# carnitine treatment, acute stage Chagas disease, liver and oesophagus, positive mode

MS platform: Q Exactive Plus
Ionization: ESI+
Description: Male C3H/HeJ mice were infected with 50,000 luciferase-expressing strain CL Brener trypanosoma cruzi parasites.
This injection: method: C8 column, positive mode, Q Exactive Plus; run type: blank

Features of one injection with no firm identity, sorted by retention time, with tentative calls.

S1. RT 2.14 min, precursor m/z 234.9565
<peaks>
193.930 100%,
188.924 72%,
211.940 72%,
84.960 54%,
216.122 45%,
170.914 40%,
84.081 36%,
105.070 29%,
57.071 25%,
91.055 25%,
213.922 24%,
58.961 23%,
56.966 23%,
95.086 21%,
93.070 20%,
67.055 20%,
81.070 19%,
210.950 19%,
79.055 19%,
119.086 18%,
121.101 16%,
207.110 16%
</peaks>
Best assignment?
Reads as iron adduct ion (FeC5H8N2O3Cl+). A better scan would help confirm this.

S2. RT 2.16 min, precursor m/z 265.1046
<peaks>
81.070 100% C6H9+ (C6H9NaO5 lost),
95.086 93% C7H11+ (C5H7NaO5 lost),
67.055 78% C5H7+ (C7H11NaO5 lost),
265.105 71% C12H18NaO5+ precursor,
93.070 53% C7H9+ (C5H9NaO5 lost),
69.070 51% C5H9+ (C7H9NaO5 lost),
263.237 50%,
109.101 43% C8H13+ (C4H5NaO5 lost),
83.086 40% C6H11+ (C6H7NaO5 lost),
79.055 40% C6H7+ (C6H11NaO5 lost),
55.055 40% C4H7+,
91.054 38% C7H7+ (C5H11NaO5 lost),
57.071 37% C4H9+,
107.086 36% C8H11+ (C4H7NaO5 lost),
105.070 35% C8H9+ (C4H9NaO5 lost),
121.102 30% C9H13+ (C3H5NaO5 lost),
245.226 28%,
135.117 26% C10H15+ (C2H3NaO5 lost),
135.003 25%,
122.071 25%,
119.086 22% C9H11+ (C3H7NaO5 lost),
97.101 21% C7H13+ (C5H5NaO5 lost)
</peaks>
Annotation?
C12H18NaO5+; most likely C12H18O5 as [M+Na]+. No structure assigned.

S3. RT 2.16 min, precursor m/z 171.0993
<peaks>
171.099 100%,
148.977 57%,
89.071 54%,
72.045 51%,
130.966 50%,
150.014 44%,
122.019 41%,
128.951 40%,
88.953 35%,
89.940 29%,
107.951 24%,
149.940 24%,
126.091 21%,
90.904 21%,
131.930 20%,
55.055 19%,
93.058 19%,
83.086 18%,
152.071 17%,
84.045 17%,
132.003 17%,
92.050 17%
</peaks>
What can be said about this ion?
By mass alone: 126.091 C7H12NO+.

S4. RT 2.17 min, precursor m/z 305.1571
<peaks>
305.156 100% C12H26NaO7+ precursor,
113.060 34% C6H9O2+ (C6H17NaO5 lost),
81.070 7% C6H9+,
84.045 6%,
93.070 6% C7H9+,
95.086 6% C7H11+,
67.055 5% C5H7+,
121.101 4% C9H13+ (C3H13NaO7 lost),
91.055 4% C7H7+,
69.070 4% C5H9+,
69.034 4% C4H5O+,
105.070 3% C8H9+,
130.050 3%,
107.086 3% C8H11+ (C4H15NaO7 lost),
79.055 3% C6H7+,
133.101 3% C10H13+ (C2H13NaO7 lost),
303.230 3%,
109.101 2% C8H13+ (C4H13NaO7 lost),
114.063 2%,
135.117 2% C10H15+ (C2H11NaO7 lost),
119.086 2% C9H11+ (C3H15NaO7 lost),
57.071 1%
</peaks>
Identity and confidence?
Likely Hexaethylene glycol, OCCOCCOCCOCCOCCOCCO (C12H26O7, [M+Na]+). This ion alone may not settle the call.

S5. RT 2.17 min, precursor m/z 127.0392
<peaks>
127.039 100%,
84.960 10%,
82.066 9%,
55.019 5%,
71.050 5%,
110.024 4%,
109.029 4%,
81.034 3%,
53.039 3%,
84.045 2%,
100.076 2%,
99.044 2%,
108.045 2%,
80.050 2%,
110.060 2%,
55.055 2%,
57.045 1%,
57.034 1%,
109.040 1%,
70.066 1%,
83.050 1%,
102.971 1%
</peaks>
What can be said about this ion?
Ion formula probably C6H7O3+.

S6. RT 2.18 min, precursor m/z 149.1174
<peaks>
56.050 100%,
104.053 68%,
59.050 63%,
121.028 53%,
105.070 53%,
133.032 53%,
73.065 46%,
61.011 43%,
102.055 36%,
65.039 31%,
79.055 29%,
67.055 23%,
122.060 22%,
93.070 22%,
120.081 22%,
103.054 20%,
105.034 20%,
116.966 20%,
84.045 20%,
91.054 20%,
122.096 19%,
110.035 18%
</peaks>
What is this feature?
By mass alone: 73.065 C4H9O+, 59.050 C3H7O+.

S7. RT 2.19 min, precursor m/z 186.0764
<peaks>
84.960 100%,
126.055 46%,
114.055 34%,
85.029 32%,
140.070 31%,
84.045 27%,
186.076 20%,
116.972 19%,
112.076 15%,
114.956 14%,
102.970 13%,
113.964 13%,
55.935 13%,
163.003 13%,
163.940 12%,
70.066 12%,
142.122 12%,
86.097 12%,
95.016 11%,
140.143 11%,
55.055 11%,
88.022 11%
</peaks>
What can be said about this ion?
Ion formula probably C8H12NO4+.

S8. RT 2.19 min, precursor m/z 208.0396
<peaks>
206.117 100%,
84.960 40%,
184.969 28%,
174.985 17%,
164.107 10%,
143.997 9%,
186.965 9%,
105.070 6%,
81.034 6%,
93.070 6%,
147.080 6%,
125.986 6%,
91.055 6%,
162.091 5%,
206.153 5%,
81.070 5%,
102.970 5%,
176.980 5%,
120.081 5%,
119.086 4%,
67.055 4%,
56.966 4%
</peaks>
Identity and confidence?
Reads as inorganic or metal-containing ion. A better scan would help confirm this.

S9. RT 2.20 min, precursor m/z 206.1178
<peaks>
206.117 100% C12H16NO2+ precursor,
84.960 12%,
184.969 8%,
164.107 6% C10H14NO+ (C2H2O lost),
174.985 4%,
60.045 4% C2H6NO+ (C10H10O lost),
147.080 3% C10H11O+ (C2H5NO lost),
178.086 3% C10H12NO2+ (C2H4 lost),
143.997 2%,
81.034 2% C5H5O+ (C7H11NO lost),
163.099 2% C10H13NO+•,
91.055 2% C7H7+ (C5H9NO2 lost),
162.091 2% C10H12NO+ (C2H4O lost),
119.086 2% C9H11+ (C3H5NO2 lost),
56.966 2%,
93.070 2% C7H9+ (C5H7NO2 lost),
102.970 2%,
188.106 2% C12H14NO+ (H2O lost),
79.055 2% C6H7+ (C6H9NO2 lost),
121.089 2% C8H11N+•,
125.986 2%,
105.070 2% C8H9+ (C4H7NO2 lost)
</peaks>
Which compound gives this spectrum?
Ion formula probably C12H16NO2+.

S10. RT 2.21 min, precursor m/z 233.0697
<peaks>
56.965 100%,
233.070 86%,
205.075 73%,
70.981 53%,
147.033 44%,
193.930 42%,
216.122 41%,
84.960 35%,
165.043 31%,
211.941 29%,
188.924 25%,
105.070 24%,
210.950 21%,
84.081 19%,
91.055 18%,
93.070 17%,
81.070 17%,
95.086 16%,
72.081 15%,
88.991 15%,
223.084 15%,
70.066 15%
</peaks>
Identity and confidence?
Neutral losses: CO to 205.075. By mass alone: 95.086 C7H11+, 93.070 C7H9+, 91.055 C7H7+, 84.081 C5H10N+, 81.070 C6H9+, 72.081 C4H10N+, 70.066 C4H8N+.

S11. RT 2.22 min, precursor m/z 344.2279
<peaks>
93.070 100% C7H9+,
89.060 87% C4H9O2+,
81.070 85% C6H9+,
91.055 79% C7H7+,
67.055 77% C5H7+,
131.086 77% C10H11+,
79.055 75% C6H7+,
133.086 72% C6H13O3+,
95.086 62% C7H11+,
327.201 62% C14H31O8+ (NH3 lost),
107.086 58% C8H11+,
105.070 58% C8H9+,
145.101 54% C11H13+ (C3H21NO8 lost),
311.236 51%,
119.086 51% C9H11+,
121.101 48% C9H13+,
173.132 43% C13H17+ (CH17NO8 lost),
69.070 42% C5H9+,
161.132 42% C12H17+ (C2H17NO8 lost),
133.101 41% C10H13+,
117.070 36% C9H9+,
147.116 35% C11H15+ (C3H19NO8 lost)
</peaks>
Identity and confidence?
Tentatively heptaethylene glycol, OCCOCCOCCOCCOCCOCCOCCO (C14H30O8, [M+NH4]+). This ion alone may not settle the call.

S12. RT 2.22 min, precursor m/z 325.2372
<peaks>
293.211 100% C18H29O3+ (CH4O lost),
81.070 26% C6H9+,
294.214 21%,
69.070 21% C5H9+,
95.086 19% C7H11+,
71.086 19% C5H11+,
55.055 19% C4H7+,
67.055 18% C5H7+,
97.102 18% C7H13+,
107.086 16% C8H11+,
89.060 15%,
83.086 14% C6H11+,
70.965 13%,
91.055 13% C7H7+,
79.055 13% C6H7+,
93.070 12% C7H9+,
109.101 12% C8H13+,
57.071 12% C4H9+,
307.227 7% C19H31O3+ (H2O lost),
99.081 7% C6H11O+,
275.200 7% C18H27O2+ (CH6O2 lost),
135.116 6% C10H15+ (C9H18O4 lost)
</peaks>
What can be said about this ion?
A weak lead: FA 18:3;O2 methyl ester, C19H32O4, [M+H]+.

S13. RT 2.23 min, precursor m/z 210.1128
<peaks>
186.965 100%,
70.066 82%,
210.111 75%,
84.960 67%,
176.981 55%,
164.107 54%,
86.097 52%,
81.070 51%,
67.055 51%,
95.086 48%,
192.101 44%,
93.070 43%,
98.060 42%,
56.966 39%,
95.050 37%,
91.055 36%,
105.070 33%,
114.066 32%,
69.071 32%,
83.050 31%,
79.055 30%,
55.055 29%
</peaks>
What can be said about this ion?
Neutral losses: CH2O2 to 164.107, C5H7NO3 to 81.070. By mass alone: 105.070 C8H9+, 98.060 C5H8NO+, 95.086 C7H11+, 95.050 C6H7O+, 93.070 C7H9+, 91.055 C7H7+, 86.097 C5H12N+, 83.050 C5H7O+, 81.070 C6H9+, 79.055 C6H7+, 70.066 C4H8N+, 69.071 C5H9+, 67.055 C5H7+, 55.055 C4H7+.

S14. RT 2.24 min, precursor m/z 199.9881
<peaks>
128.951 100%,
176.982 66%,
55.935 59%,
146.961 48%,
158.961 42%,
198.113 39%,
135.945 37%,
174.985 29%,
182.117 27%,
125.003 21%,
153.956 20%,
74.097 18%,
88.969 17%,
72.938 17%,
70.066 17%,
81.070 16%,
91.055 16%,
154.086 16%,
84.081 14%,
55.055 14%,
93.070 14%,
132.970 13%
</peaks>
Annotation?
Reads as inorganic or metal-containing ion.

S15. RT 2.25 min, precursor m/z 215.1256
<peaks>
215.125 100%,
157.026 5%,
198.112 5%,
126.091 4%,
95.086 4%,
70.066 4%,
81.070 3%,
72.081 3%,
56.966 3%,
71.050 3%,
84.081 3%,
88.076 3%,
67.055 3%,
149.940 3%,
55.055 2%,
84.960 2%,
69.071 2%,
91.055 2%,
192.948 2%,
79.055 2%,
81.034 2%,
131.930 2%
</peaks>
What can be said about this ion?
By mass alone: 84.081 C5H10N+, 72.081 C4H10N+, 70.066 C4H8N+.
